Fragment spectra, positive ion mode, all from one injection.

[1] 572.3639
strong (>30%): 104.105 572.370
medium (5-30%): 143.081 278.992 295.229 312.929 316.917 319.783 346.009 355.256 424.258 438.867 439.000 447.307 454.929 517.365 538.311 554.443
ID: Low-mass fragments fit 104.105 C5H14NO+. Possible markers: 104.105 (choline). Observed at 16.1 min.

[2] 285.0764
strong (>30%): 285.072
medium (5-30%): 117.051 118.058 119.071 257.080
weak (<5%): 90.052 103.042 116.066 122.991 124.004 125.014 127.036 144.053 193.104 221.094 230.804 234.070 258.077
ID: Neutral losses: CO to 257.080. Observed at 16.3 min.

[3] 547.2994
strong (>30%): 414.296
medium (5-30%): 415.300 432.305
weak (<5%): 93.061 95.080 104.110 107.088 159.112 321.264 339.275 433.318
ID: Ion C26H47N2O8S+, likely [M+NH4]+ of C26H43NO8S; structure open. Observed at 16.5 min.
Chance of each structure for C26H43NO8S [M+NH4]+: CC(CCC(=O)NCC(=O)O)C1CCC2C3C(O)CC4CC(OS(=O)(=O)O)CCC4(C)C3CCC12C, p=0.06 | glycochenodeoxycholic acid 7-sulfate, CC(CCC(=O)NCC(=O)O)C1CCC2C3C(OS(=O)(=O)O)CC4CC(O)CCC4(C)C3CCC12C, p=0.05 | glycodeoxycholic acid 3-sulfate, CC(CCC(=O)NCC(=O)O)C1CCC2C3CCC4CC(OS(=O)(=O)O)CCC4(C)C3CC(O)C12C, p=0.04 | something else, p=0.85

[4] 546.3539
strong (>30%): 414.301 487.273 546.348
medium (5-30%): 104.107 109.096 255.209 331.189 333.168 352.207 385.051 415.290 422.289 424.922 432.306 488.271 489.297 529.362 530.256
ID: A weak lead: LPC 18:0, C26H54NO7P, [M+Na]+. This scan alone may not settle the call. Observed at 17.1 min.
Peak assignments: m/z 546.348 C26H54NNaO7P+ (precursor) | m/z 488.271 C22H44NNaO7P+ (loss of C4H10) | m/z 487.273 C23H45NaO7P+ (loss of C3H9N) | m/z 331.189 C13H32O7P+ | m/z 104.107 C5H14NO+

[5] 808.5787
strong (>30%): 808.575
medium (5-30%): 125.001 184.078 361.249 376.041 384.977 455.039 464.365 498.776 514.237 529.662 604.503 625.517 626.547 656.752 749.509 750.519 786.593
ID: Ion formula probably C46H83NO8P+. This scan alone may not settle the call. Observed at 17.3 min.

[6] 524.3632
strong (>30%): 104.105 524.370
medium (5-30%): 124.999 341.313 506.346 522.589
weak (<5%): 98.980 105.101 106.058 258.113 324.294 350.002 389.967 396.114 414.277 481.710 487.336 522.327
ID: The ion is C26H55NO7P+. This scan alone may not settle the call. Observed at 17.4 min.

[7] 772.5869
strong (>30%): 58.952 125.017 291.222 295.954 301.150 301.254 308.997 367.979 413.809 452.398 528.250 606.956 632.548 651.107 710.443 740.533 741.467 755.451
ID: Ion formula probably C43H83NO8P+. This scan alone may not settle the call. Observed at 17.6 min.

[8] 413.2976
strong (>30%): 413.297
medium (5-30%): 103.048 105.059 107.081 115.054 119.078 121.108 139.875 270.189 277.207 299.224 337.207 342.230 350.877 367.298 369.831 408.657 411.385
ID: Low-mass fragments fit 115.054 C9H7+, 103.048 C3H7N2O2+. Observed at 17.9 min.

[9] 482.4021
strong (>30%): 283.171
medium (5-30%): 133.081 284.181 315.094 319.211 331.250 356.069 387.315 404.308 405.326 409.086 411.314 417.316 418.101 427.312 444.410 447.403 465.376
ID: Formula candidates: C29H56NO2S+ 0.38. Observed at 18.0 min.

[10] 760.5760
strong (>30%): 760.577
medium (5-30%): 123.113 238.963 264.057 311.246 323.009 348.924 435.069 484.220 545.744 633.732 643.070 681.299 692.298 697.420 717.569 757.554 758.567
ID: Ion formula probably C42H81NO8P+. The selected precursor is its M+2 isotope peak. Observed at 18.1 min.

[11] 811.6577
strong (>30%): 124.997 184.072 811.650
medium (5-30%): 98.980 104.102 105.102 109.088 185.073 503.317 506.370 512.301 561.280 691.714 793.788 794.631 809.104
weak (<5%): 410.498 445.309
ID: Neutral losses: NH3 to 794.631. Low-mass fragments fit 105.102 C4H13N2O+. Observed at 18.4 min.

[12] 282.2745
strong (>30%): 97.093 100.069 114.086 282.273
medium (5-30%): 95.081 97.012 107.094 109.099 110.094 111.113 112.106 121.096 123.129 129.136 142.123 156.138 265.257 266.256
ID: No confident match or formula. Observed at 19.0 min.

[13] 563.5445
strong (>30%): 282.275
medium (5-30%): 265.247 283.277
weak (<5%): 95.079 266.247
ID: Ion formula probably C36H71N2O2+. This scan alone may not settle the call. Some main peaks are unassigned, so the spectrum may be mixed. Observed at 19.1 min.

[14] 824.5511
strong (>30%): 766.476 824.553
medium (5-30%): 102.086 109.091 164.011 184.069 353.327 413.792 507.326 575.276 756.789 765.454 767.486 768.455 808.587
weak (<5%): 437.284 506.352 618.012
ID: Ion formula probably C44H84KNO8P+. This ion alone may not settle the call. Observed at 19.3 min.

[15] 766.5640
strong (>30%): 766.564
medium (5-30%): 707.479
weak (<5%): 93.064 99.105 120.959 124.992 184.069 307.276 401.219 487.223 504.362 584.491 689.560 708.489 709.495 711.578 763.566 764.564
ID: Ion formula probably C44H81NO7P+. This scan alone may not settle the call. Observed at 19.3 min.

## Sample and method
Source: Homo sapiens
Instrument: micrOTOF-Q II
Study design: Hospitalized patients with moderate or severe COVID-19 were enrolled in a randomized trial of chloroquine plus placebo versus chloroquine plus colchicine. Blood samples were profiled by LC-MS metabolomics to describe the clinical profile and systemic inflammation.
Method: reverse phase C18, ESI positive, micrOTOF-Q II
Extract: acetonitrile-methanol (1:1)
Clinical group: COVID-19 (SARS-CoV-2), hospitalized
Material: blood
Dataset: Randomized clinical trial for the treatment of moderate to severe cases of the disease caused by the new coronavirus-2019 with chloroquine and placebo versus chloroquine and colchicine
